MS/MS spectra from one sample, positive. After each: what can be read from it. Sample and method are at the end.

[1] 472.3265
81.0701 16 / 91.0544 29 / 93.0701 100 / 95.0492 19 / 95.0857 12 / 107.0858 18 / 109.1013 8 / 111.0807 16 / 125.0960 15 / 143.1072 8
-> Best ion formula, uncertain: C25H46NO7+. RT = 5.9 min.
Peak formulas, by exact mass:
81.0701 C6H9+
91.0544 C7H7+
93.0701 C7H9+
95.0492 C6H7O+
95.0857 C7H11+
107.0858 C8H11+
109.1013 C8H13+
111.0807 C7H11O+
143.1072 C8H15O2+

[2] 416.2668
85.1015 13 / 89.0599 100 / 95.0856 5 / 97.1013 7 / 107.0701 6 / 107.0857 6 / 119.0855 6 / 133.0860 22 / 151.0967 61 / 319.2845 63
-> Tentatively 2-[2-(2-dodecoxyethoxy)ethoxy]ethyl hydrogen sulfate, CCCCCCCCCCCCOCCOCCOCCOS(=O)(=O)O or a related isomer (C18H38O7S, [M+NH4]+). Class: Organic sulfuric acids and derivatives. RT = 6.0 min.
Possible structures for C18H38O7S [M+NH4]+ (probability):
0.68 2-[2-(2-dodecoxyethoxy)ethoxy]ethyl hydrogen sulfate, CCCCCCCCCCCCOCCOCCOCCOS(=O)(=O)O
0.32 not listed
Peak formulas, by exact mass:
85.1015 C6H13+
89.0599 C4H9O2+
95.0856 C7H11+
97.1013 C7H13+
107.0701 C4H11O3+
107.0857 C8H11+
119.0855 C9H11+
151.0967 C6H15O4+
319.2845 C18H39O4+ (H3NO3S lost)

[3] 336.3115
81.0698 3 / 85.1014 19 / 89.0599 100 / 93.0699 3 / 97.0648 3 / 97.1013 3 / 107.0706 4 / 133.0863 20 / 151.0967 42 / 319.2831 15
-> Likely Triethylene Glycol Monododecyl Ether, CCCCCCCCCCCCOCCOCCOCCO or a close isomer (C18H38O4, [M+NH4]+). Class: Organooxygen compounds. RT = 6.0 min.
Possible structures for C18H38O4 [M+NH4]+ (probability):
0.72 Triethylene Glycol Monododecyl Ether, CCCCCCCCCCCCOCCOCCOCCO
0.06 2-[2-[2-(10-methylundecoxy)ethoxy]ethoxy]ethanol, CC(C)CCCCCCCCCOCCOCCOCCO
0.05 2-[2-[2-(3-methylundecoxy)ethoxy]ethoxy]ethanol, CCCCCCCCC(C)CCOCCOCCOCCO
0.04 2-[2-[2-(9-methylundecoxy)ethoxy]ethoxy]ethanol, CCC(C)CCCCCCCCOCCOCCOCCO
0.03 2-[2-[2-(5-methylundecoxy)ethoxy]ethoxy]ethanol, CCCCCCC(C)CCCCOCCOCCOCCO
0.10 not listed
Peak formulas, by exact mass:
85.1014 C6H13+
107.0706 C4H11O3+
151.0967 C6H15O4+

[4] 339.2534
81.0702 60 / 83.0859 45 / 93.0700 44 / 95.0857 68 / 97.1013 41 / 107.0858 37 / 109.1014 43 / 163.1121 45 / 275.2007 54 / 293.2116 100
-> Tentatively the lipid FA 18:3;O2 ethyl ester (C20H34O4, [M+H]+). RT = 6.0 min.
Peak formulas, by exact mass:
81.0702 C6H9+
83.0859 C6H11+
93.0700 C7H9+
95.0857 C7H11+
97.1013 C7H13+
107.0858 C8H11+
109.1014 C8H13+
163.1121 C11H15O+
275.2007 C18H27O2+ (C2H8O2 lost)
293.2116 C18H29O3+ (C2H6O lost)

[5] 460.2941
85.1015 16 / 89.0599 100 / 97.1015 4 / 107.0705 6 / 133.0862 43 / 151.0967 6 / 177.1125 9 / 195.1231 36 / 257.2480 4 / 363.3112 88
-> Likely CCCCCCCCCCCCOCCOCCOCCOCCOS(=O)(=O)O or a close isomer (C20H42O8S, [M+NH4]+). Class: Organic sulfuric acids and derivatives. RT = 6.0 min.
Possible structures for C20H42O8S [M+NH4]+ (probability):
0.75 CCCCCCCCCCCCOCCOCCOCCOCCOS(=O)(=O)O
0.25 not listed
Peak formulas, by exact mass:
85.1015 C6H13+
89.0599 C4H9O2+
107.0705 C4H11O3+
151.0967 C6H15O4+
177.1125 C8H17O4+
195.1231 C8H19O5+
257.2480 C16H33O2+
363.3112 C20H43O5+ (H3NO3S lost)

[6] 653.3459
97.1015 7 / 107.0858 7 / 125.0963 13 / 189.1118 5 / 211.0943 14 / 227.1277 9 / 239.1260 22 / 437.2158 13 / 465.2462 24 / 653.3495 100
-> Fragments with one fitting formula: 107.0858 C8H11+, 97.1015 C7H13+. RT = 6.0 min

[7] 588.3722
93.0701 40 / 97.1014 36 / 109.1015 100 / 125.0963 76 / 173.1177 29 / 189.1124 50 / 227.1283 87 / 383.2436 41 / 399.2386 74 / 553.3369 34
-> Best ion formula, uncertain: C30H54NO10+. RT = 6.0 min.
Peak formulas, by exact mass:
93.0701 C7H9+
97.1014 C7H13+
109.1015 C8H13+
173.1177 C9H17O3+
189.1124 C9H17O4+
227.1283 C12H19O4+
383.2436 C21H35O6+
399.2386 C21H35O7+
553.3369 C30H49O9+ (H2O + NH3 lost)

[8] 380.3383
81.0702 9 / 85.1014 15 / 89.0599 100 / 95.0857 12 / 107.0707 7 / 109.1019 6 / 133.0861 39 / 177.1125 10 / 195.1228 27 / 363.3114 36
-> Likely 3,6,9,12-Tetraoxatetracosan-1-ol, CCCCCCCCCCCCOCCOCCOCCOCCO or a close isomer (C20H42O5, [M+NH4]+). RT = 6.0 min.
Possible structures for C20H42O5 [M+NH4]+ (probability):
0.79 3,6,9,12-Tetraoxatetracosan-1-ol, CCCCCCCCCCCCOCCOCCOCCOCCO
0.06 2-[2-[2-[2-(3-methylundecoxy)ethoxy]ethoxy]ethoxy]ethanol, CCCCCCCCC(C)CCOCCOCCOCCOCCO
0.15 not listed
Peak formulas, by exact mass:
81.0702 C6H9+
85.1014 C6H13+
95.0857 C7H11+
107.0707 C4H11O3+
109.1019 C8H13+
195.1228 C8H19O5+
363.3114 C20H43O5+ (NH3 lost)

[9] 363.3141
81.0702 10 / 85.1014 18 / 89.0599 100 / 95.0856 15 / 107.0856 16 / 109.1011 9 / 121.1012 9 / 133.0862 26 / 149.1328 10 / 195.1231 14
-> Fragments with one fitting formula: 149.1328 C11H17+, 109.1011 C8H13+, 107.0856 C8H11+, 95.0856 C7H11+, 89.0599 C4H9O2+, 85.1014 C6H13+, 81.0702 C6H9+. Possible markers: 89.0599 (polyethylene glycol unit). RT = 6.0 min

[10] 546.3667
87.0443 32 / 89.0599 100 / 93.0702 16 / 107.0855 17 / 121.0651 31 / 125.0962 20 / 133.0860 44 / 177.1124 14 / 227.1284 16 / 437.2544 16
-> Best ion formula, uncertain: C28H52NO9+. A better scan would help confirm this. RT = 6.0 min.
Possible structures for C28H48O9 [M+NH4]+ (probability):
0.12 CC(C)(C)CC(C)(C)c1ccc(OCCOCCOCCOCCOCCOCCOCC(=O)O)cc1 (in silico)
0.03 CCCCCCCCc1ccc(OCCOCCOCCOCCOCCOCCOCC(=O)O)cc1
0.85 not listed
Peak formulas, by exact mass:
87.0443 C4H7O2+
89.0599 C4H9O2+
93.0702 C7H9+
107.0855 C8H11+
121.0651 C8H9O+
177.1124 C8H17O4+
227.1284 C12H19O4+

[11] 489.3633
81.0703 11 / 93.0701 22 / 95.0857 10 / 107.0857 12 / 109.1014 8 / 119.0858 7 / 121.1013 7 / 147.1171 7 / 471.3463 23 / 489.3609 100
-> C26H50NO7+; most likely C26H46O7 as [M+NH4]+. No structure assigned. The selected precursor is its M+1 isotope peak. RT = 6.1 min

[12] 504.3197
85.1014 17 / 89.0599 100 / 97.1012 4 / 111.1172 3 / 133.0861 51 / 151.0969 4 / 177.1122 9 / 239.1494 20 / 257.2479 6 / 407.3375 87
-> Likely C12-alkyl-5-ethoxy-sulfate, CCCCCCCCCCCCOCCOCCOCCOCCOCCOS(=O)(=O)O or a close isomer (C22H46O9S, [M+NH4]+). Class: Organic sulfuric acids and derivatives. RT = 6.1 min.
Possible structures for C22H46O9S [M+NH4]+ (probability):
0.74 C12-alkyl-5-ethoxy-sulfate, CCCCCCCCCCCCOCCOCCOCCOCCOCCOS(=O)(=O)O
0.26 not listed
Peak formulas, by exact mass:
85.1014 C6H13+
89.0599 C4H9O2+
97.1012 C7H13+
151.0969 C6H15O4+
177.1122 C8H17O4+
239.1494 C10H23O6+
257.2479 C16H33O2+
407.3375 C22H47O6+ (H3NO3S lost)

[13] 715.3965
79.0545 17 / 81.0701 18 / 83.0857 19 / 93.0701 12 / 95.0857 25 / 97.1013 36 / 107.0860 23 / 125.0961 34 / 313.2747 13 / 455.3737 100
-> Fragments with one fitting formula: 107.0860 C8H11+, 97.1013 C7H13+, 95.0857 C7H11+, 93.0701 C7H9+, 83.0857 C6H11+, 81.0701 C6H9+, 79.0545 C6H7+. Tentative formulas, best first: C42H55N2O8+ 0.12. RT = 6.1 min

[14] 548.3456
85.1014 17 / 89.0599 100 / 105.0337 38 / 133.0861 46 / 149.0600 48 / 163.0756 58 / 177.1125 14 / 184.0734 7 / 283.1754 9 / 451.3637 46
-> Tentatively CCCCCCCCCCCCOCCOCCOCCOCCOCCOCCOS(=O)(=O)O or a related isomer (C24H50O10S, [M+NH4]+). RT = 6.1 min.
Possible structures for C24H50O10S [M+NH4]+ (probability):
0.56 CCCCCCCCCCCCOCCOCCOCCOCCOCCOCCOS(=O)(=O)O
0.44 not listed
Peak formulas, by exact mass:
85.1014 C6H13+
89.0599 C4H9O2+
105.0337 C7H5O+
149.0600 C9H9O2+
163.0756 C10H11O2+
177.1125 C8H17O4+
283.1754 C12H27O7+
451.3637 C24H51O7+ (H3NO3S lost)

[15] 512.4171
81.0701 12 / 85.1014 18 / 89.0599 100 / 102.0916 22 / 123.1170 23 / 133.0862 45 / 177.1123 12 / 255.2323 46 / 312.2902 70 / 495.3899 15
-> Best ion formula, uncertain: C26H58NO8+. RT = 6.1 min.
Peak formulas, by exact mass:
81.0701 C6H9+
85.1014 C6H13+
89.0599 C4H9O2+
123.1170 C9H15+
177.1123 C8H17O4+
255.2323 C16H31O2+
495.3899 C26H55O8+ (NH3 lost)

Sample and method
Organism listed for the study: Homo sapiens
MS platform: Q Exactive
Study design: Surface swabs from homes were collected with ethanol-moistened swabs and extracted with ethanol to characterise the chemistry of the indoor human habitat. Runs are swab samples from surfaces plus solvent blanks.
Material: surface swab
Setting: house
Extract: ethanol
Study: Homechem LCMS data
Tags: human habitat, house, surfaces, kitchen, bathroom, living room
